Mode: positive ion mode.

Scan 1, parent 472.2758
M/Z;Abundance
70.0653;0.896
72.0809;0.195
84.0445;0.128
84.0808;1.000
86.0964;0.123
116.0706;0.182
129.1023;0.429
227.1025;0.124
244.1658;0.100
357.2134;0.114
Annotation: Fragments with one fitting formula: 129.1023 C6H13N2O+, 116.0706 C5H10NO2+, 86.0964 C5H12N+, 84.0808 C5H10N+, 84.0445 C4H6NO+, 72.0809 C4H10N+, 70.0653 C4H8N+. Formula candidates: C21H38N5O7+ (score 0.10, explains 100%). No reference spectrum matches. tR 40 s.

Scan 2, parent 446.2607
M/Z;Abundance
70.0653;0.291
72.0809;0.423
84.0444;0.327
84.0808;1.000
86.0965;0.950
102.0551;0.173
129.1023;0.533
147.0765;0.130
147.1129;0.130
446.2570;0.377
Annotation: Ion C19H36N5O7+, likely [M+H]+ of C19H35N5O7; structure open. tR 49 s.
Peak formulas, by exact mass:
446.2570 C19H36N5O7+ (precursor)
147.1129 C6H15N2O2+
147.0765 C5H11N2O3+
129.1023 C6H13N2O+
102.0551 C4H8NO2+
86.0965 C5H12N+
84.0808 C5H10N+
84.0444 C4H6NO+
72.0809 C4H10N+
70.0653 C4H8N+

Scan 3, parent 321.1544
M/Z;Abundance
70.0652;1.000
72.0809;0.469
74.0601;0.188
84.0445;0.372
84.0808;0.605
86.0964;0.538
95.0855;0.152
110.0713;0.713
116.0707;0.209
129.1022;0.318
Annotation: Fragments with one fitting formula: 129.1022 C6H13N2O+, 116.0707 C5H10NO2+, 110.0713 C5H8N3+, 95.0855 C7H11+, 86.0964 C5H12N+, 84.0808 C5H10N+, 84.0445 C4H6NO+, 74.0601 C3H8NO+, 72.0809 C4H10N+, 70.0652 C4H8N+. Formula: undetermined. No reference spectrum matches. tR 104 s.

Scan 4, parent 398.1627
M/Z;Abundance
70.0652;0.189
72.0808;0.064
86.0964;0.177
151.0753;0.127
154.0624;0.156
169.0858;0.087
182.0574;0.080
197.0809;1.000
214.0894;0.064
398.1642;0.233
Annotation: Fragments with one fitting formula: 86.0964 C5H12N+, 72.0808 C4H10N+, 70.0652 C4H8N+. Formula candidates: C19H28NO6S+ (score 0.49, explains 93%). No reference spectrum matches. tR 147 s.

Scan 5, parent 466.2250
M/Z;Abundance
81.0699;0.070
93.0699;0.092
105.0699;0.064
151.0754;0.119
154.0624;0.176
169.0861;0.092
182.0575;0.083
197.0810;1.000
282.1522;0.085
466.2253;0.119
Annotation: Formula candidates: C24H36NO6S+ (score 0.62, explains 100%). If C24H36NO6S+: fragment formulas: 282.1522 C15H24NO2S+, 197.0810 C10H13O4+, 169.0861 C9H13O3+, 151.0754 C9H11O2+, 105.0699 C8H9+, 93.0699 C7H9+, 81.0699 C6H9+. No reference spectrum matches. tR 159 s.

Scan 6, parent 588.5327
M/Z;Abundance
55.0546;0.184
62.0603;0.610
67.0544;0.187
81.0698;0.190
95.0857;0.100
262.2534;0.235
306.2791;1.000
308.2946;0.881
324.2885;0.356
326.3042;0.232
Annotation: Ion C38H70NO3+, likely [M+H]+ of C38H69NO3; structure open. Class: Fatty Acyls. tR 266 s.
Peak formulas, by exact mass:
326.3042 C20H40NO2+
324.2885 C20H38NO2+
308.2946 C20H38NO+
306.2791 C20H36NO+
262.2534 C18H32N+
95.0857 C7H11+
81.0698 C6H9+
67.0544 C5H7+
62.0603 C2H8NO+
55.0546 C4H7+
Possible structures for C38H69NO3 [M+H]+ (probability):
0.19 CCCCCC=CCC=CCCCCCCCC(=O)NCCOC(=O)CCCCCCCC=CCCCCCCCC (in silico)
0.81 none of these

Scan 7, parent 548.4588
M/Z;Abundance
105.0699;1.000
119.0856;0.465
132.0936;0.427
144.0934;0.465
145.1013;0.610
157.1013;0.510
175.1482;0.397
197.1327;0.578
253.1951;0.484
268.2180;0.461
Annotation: Fragments with one fitting formula: 157.1013 C12H13+, 145.1013 C11H13+, 119.0856 C9H11+, 105.0699 C8H9+. Formula candidates: C34H63NO2P+ (score 0.13, explains 100%). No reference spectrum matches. tR 284 s.

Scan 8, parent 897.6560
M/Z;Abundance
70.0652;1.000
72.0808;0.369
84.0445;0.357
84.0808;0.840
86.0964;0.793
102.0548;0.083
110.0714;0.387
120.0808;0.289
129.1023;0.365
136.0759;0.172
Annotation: Fragments with one fitting formula: 136.0759 C8H10NO+, 129.1023 C6H13N2O+, 120.0808 C8H10N+, 110.0714 C5H8N3+, 102.0548 C4H8NO2+, 86.0964 C5H12N+, 84.0808 C5H10N+, 84.0445 C4H6NO+, 72.0808 C4H10N+, 70.0652 C4H8N+. Formula: undetermined. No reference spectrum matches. tR 360 s.

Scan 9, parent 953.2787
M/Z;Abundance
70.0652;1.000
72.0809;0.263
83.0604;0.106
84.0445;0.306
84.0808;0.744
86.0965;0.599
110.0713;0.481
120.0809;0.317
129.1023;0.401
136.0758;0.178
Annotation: Fragments with one fitting formula: 136.0758 C8H10NO+, 129.1023 C6H13N2O+, 120.0809 C8H10N+, 110.0713 C5H8N3+, 86.0965 C5H12N+, 84.0808 C5H10N+, 84.0445 C4H6NO+, 83.0604 C4H7N2+, 72.0809 C4H10N+, 70.0652 C4H8N+. Formula: undetermined. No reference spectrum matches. tR 365 s.

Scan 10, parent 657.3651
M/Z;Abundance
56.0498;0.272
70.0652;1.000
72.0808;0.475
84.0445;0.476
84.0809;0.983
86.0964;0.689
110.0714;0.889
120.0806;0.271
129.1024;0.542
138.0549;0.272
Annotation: Fragments with one fitting formula: 138.0549 C7H8NO2+, 129.1024 C6H13N2O+, 120.0806 C8H10N+, 110.0714 C5H8N3+, 86.0964 C5H12N+, 84.0809 C5H10N+, 84.0445 C4H6NO+, 72.0808 C4H10N+, 70.0652 C4H8N+, 56.0498 C3H6N+. Formula: undetermined. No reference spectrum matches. tR 375 s.

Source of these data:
Species: Mus musculus
Mass spectrometer: Q Exactive
Sample metadata: health: Chagas disease; method: C8 reverse phase, positive mode, Q Exactive ddMS2; time: 89 days post infection; treatment: Trypanosoma cruzi infection; setting: duodenum; distance from anus: 50 cm; material: small intestine tissue
Project: Mice GIMap Small-Intestine Positive
Repository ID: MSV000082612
